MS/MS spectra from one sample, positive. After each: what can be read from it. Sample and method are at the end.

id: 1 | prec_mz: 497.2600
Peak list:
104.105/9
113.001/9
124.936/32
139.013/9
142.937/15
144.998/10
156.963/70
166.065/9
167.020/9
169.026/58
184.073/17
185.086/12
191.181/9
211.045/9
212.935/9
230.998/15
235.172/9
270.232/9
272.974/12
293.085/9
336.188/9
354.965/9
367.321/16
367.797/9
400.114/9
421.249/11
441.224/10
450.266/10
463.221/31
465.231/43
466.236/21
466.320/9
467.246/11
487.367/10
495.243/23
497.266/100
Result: Mass differences fit CH2O to 467.246, CH4O to 465.231. Low-mass fragments fit 139.013 C5H3N2O3+. No confident formula. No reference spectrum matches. Eluted at 659 s.

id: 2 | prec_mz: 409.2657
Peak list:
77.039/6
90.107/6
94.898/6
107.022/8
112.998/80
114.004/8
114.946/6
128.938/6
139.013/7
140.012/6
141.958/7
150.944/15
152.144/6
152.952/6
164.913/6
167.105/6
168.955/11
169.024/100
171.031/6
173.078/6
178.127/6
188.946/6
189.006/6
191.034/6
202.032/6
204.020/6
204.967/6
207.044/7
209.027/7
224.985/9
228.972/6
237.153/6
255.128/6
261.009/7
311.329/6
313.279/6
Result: Low-mass fragments fit 152.144 C10H18N+, 77.039 C6H5+. No confident formula. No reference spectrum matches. Eluted at 631 s.

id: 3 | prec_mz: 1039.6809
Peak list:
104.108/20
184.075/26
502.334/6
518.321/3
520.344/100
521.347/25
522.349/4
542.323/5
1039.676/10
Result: Best ion formula, uncertain: C52H101N2O14P2+. Much of the strong signal is not assigned to this ion. Eluted at 510 s.

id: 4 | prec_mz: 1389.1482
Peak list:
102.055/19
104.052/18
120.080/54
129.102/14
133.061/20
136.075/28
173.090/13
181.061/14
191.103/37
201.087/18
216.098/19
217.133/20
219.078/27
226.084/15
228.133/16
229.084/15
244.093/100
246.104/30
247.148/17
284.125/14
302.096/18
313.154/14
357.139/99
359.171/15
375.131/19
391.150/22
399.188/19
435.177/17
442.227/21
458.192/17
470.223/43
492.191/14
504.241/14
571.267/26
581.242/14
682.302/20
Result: Low-mass fragments fit 120.080 C8H10N+, 102.055 C4H8NO2+. Possible markers: 120.080 (phenylalanine immonium). No confident formula. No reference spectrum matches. Eluted at 423 s.

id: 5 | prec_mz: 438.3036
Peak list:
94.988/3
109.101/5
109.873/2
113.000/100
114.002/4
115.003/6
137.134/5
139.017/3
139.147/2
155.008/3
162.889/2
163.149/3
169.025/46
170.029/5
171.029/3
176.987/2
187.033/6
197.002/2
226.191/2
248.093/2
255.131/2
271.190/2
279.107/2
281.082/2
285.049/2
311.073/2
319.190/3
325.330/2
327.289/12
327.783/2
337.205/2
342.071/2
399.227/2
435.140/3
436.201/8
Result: Low-mass fragments fit 115.003 C4H3O4+, 109.101 C8H13+. No confident formula. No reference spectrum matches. Eluted at 617 s.

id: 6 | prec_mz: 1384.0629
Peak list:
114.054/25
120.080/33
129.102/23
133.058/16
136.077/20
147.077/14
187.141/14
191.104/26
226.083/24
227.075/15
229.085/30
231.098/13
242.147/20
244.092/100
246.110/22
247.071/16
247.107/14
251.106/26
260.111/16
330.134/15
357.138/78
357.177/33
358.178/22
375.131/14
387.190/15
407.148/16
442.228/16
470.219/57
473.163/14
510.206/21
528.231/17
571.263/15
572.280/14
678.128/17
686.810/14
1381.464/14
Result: Low-mass fragments fit 120.080 C8H10N+, 114.054 C5H8NO2+. Possible markers: 120.080 (phenylalanine immonium). No confident formula. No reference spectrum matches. Eluted at 422 s.

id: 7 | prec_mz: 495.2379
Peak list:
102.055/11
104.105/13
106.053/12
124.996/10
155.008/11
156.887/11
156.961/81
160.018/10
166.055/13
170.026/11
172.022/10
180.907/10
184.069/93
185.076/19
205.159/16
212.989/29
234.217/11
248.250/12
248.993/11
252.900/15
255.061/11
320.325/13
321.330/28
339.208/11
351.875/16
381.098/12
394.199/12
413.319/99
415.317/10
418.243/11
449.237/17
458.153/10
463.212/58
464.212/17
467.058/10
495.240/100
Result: Mass differences fit CH4O to 463.212. Low-mass fragments fit 104.105 C5H14NO+, 102.055 C4H8NO2+. No confident formula. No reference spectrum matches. Eluted at 591 s.

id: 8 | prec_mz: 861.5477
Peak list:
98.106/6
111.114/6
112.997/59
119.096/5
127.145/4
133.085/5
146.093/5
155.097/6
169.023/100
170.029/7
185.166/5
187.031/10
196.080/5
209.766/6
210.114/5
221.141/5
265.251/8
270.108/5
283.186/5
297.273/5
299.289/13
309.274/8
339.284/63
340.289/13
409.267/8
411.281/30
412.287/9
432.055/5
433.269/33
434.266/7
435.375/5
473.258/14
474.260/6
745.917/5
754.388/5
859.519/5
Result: Best ion formula, uncertain: C45H82O13P+. Eluted at 591 s.

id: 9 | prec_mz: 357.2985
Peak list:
91.052/20
93.074/13
95.087/63
97.102/35 = C7H13+
98.103/12
105.070/15 = C8H9+
107.085/34 = C8H11+
109.099/19
110.105/11
111.079/20 = C7H11O+
111.116/11 = C8H15+
113.095/12 = C7H13O+
121.100/61 = C9H13+
123.115/28 = C9H15+
132.823/11
135.115/100
137.129/15
138.134/21
139.109/21
149.132/51 = C11H17+
150.136/18
151.146/17 = C11H19+
163.144/24
164.149/11
165.163/12 = C12H21+
177.167/15
191.002/12
191.177/12 = C14H23+
205.199/10
247.241/48 = C18H31+
265.250/63 = C18H33O+ (C3H8O3 lost)
267.254/10
339.287/34 = C21H39O3+ (H2O lost)
339.348/13
340.288/23
357.303/12 = C21H41O4+ precursor
Result: Composition C21H41O4+; not identified further. Likely class: Glycerolipids. (p = 1.00). Eluted at 645 s.

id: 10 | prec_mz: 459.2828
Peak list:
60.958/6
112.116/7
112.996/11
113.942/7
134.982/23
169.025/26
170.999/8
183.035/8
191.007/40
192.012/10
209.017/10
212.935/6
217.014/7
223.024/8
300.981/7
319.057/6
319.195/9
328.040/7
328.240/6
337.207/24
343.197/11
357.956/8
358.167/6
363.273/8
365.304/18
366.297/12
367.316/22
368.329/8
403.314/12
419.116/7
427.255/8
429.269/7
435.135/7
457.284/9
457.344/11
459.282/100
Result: Mass differences fit CH2O to 429.269, CH4O to 427.255. No confident formula. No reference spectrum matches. Eluted at 661 s.

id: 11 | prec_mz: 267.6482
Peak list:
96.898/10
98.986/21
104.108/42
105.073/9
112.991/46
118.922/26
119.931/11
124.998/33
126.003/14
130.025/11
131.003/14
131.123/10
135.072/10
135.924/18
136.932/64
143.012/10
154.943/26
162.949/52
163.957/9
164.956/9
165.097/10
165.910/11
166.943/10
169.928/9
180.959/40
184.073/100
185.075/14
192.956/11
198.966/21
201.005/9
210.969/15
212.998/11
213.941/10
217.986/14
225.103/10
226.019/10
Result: Reads as inorganic or metal-containing ion. A better scan would help confirm this. (p = 0.58). Eluted at 523 s.

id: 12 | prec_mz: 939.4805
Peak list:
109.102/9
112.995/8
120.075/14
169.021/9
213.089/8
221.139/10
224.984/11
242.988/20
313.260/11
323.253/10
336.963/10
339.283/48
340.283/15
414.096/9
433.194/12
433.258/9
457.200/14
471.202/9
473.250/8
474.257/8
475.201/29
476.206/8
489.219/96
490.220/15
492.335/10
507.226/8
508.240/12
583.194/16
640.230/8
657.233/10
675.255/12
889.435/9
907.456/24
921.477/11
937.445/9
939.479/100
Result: Mass differences fit CH4O to 907.456. Low-mass fragments fit 109.102 C8H13+. No confident formula. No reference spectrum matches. Eluted at 586 s.

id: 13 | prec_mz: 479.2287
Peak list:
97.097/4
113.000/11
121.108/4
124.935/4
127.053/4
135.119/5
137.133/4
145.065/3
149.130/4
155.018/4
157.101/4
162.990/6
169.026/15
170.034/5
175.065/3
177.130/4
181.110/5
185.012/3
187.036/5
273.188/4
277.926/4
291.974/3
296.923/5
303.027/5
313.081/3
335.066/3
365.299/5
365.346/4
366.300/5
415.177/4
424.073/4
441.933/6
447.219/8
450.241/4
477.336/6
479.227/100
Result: Low-mass fragments fit 157.101 C12H13+, 137.133 C10H17+. No confident formula. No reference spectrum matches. Eluted at 616 s.

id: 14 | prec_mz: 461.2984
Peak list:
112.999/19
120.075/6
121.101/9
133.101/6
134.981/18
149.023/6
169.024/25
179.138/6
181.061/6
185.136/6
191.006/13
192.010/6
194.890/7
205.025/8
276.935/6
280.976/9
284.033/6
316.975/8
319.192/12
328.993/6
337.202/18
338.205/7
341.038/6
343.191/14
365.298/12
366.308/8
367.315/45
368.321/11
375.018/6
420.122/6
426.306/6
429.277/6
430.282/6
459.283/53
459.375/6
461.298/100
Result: Best ion formula, uncertain: C22H47NaO6P+. Another ion of the same compound would help confirm this. Eluted at 658 s.

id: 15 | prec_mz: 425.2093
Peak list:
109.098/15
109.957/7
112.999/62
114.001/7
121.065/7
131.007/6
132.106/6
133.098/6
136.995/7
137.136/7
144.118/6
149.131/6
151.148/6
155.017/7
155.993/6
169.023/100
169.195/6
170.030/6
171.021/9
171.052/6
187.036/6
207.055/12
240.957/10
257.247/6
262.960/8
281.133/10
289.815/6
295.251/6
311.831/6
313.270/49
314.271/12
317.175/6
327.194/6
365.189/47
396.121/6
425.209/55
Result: Mass differences fit C2H4O2 to 365.189. Low-mass fragments fit 169.195 C12H25+, 151.148 C11H19+, 121.065 C8H9O+. No confident formula. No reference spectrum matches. Eluted at 625 s.

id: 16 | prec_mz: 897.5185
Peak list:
113.000/8 = CH6O4P+
134.981/7
169.025/55 = C4H10O5P+
187.036/7 = C4H12O6P+
265.251/3
283.260/2
313.272/3
314.280/2
337.273/4 = C21H37O3+
339.288/91 = C21H39O3+
340.291/6
353.262/2
433.272/19
434.271/3
447.247/77
447.338/2
448.249/23
449.257/4
471.246/3
473.263/100
474.268/23
475.268/4
Result: Best ion formula, uncertain: C44H83O14P2+. Another ion of the same compound would help confirm this. (p = 0.61). Eluted at 581 s.

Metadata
Sample origin: Homo sapiens
Instrument: maXis
Method: aqueous extract, maXis
Material: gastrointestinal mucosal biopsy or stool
Project: Human dataset
Repository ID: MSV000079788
